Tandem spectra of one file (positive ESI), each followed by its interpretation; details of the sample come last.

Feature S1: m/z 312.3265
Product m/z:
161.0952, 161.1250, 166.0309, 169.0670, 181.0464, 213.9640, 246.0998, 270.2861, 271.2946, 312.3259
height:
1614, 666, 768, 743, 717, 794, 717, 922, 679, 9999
Best ion formula, uncertain: C20H42NO+. RT 11.8 min.

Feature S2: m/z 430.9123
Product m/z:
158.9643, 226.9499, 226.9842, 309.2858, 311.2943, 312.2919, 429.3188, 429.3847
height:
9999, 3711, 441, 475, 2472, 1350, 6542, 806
Likely inorganic or metal-containing ion. RT 14.6 min.

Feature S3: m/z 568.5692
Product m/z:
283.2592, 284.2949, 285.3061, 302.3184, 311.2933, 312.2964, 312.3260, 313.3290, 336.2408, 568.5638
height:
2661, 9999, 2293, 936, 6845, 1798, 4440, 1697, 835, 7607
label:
-, C18H38NO+, -, -, C20H39O2+, -, C20H42NO+, -, -, C36H74NO3+ (precursor)
Best ion formula, uncertain: C36H74NO3+. Class: Fatty Acyls. RT 11.6 min.

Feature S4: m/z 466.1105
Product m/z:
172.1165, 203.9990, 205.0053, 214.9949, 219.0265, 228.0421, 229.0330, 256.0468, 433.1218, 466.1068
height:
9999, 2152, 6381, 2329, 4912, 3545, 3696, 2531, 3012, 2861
Candidate ion formulas, none certain: C20H24N3O6S2+, score 0.18. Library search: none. RT 11.7 min.

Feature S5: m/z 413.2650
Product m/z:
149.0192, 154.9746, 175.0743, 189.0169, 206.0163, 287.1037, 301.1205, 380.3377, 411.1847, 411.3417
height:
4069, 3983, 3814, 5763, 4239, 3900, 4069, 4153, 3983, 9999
Best ion formula, uncertain: C24H38NaO4+. This scan alone may not settle the call. RT 11.8 min.

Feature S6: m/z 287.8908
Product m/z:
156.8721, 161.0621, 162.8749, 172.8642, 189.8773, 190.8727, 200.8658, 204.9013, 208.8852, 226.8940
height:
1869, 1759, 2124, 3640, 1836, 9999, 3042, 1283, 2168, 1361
Likely inorganic or metal-containing ion. This scan alone may not settle the call. RT 15.0 min.

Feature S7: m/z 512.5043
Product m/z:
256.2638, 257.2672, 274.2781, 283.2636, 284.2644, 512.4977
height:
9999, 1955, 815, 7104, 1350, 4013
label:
C16H34NO+, -, -, C18H35O2+, -, C32H66NO3+ (precursor)
The ion is C32H66NO3+. This scan alone may not settle the call. RT 10.7 min.

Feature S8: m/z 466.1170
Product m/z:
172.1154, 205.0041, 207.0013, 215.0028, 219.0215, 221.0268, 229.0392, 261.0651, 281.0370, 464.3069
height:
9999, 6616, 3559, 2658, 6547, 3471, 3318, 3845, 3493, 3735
Candidate ion formulas, none certain: C21H24NO9S+, score 0.19. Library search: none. RT 13.1 min.

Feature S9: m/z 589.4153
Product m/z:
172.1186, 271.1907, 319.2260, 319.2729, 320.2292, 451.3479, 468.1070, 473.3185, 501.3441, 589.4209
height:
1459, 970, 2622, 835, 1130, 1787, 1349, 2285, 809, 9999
Small ions: 172.1186 C6H14N5O+. No formula scored well. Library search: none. RT 12.1 min.

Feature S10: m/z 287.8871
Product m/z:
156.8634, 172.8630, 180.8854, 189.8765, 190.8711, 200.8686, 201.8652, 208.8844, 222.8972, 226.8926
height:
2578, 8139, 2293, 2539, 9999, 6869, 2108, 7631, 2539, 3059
Likely inorganic or metal-containing ion. This scan alone may not settle the call. RT 14.8 min.

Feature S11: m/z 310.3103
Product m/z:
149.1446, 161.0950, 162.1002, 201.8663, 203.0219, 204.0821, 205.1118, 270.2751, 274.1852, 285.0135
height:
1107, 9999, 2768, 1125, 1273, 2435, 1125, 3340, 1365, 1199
Best ion formula, uncertain: C20H40NO+. Some main peaks are unassigned, so the spectrum may be mixed. RT 10.9 min.

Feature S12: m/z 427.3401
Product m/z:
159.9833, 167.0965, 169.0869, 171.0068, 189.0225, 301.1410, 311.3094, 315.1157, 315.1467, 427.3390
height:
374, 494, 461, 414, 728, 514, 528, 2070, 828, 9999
No formula scored well. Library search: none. RT 10.8 min.

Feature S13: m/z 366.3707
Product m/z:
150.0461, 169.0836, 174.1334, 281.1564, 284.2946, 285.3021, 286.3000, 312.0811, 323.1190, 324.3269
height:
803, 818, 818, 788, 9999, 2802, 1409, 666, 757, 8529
Candidate ion formulas, none certain: C24H48NO+, score 0.19. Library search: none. RT 12.3 min.

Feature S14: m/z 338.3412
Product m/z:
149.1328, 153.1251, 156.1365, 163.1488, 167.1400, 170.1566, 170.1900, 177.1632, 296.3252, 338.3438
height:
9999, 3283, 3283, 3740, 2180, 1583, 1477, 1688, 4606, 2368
Best ion formula, uncertain: C22H44NO+. RT 11.7 min.

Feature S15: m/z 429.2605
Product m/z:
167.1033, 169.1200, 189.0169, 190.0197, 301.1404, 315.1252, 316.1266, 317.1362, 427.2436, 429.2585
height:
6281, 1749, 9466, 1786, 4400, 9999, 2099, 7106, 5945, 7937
Best ion formula, uncertain: C24H38NaO5+. RT 10.4 min.

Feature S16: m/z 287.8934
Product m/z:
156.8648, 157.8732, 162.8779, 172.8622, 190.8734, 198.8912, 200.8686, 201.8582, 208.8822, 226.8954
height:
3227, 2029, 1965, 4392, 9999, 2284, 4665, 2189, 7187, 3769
Likely inorganic or metal-containing ion. This scan alone may not settle the call. RT 14.9 min.

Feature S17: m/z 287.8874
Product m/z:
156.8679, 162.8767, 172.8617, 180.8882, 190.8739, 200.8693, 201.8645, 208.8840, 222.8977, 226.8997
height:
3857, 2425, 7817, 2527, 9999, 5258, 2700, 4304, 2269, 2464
Likely inorganic or metal-containing ion. RT 14.8 min.

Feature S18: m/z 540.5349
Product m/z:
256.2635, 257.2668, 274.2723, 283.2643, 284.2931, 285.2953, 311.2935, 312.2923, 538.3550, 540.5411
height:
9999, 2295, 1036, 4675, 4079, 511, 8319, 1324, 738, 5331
Candidate ion formulas, none certain: C34H70NO3+, score 0.81. The first would be C34H69NO3 as [M+H]+. Assuming C34H70NO3+: fragment formulas: 311.2935 C20H39O2+, 284.2931 C18H38NO+, 283.2643 C18H35O2+, 274.2723 C16H36NO2+, 256.2635 C16H34NO+. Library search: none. RT 11.1 min.

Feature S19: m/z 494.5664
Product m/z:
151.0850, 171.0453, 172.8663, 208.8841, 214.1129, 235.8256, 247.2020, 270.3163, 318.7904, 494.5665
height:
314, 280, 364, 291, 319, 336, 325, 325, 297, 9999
Best ion formula, uncertain: C34H72N+. RT 11.6 min.

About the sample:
Medium: 10% cheese curd agar
Method: Bruker compact qTOF, 90% methanol
Extract: acetonitrile
Run type: medium control
Dataset: 20200311 Pseudomonas psychrophila sp JB418 MS2
Repository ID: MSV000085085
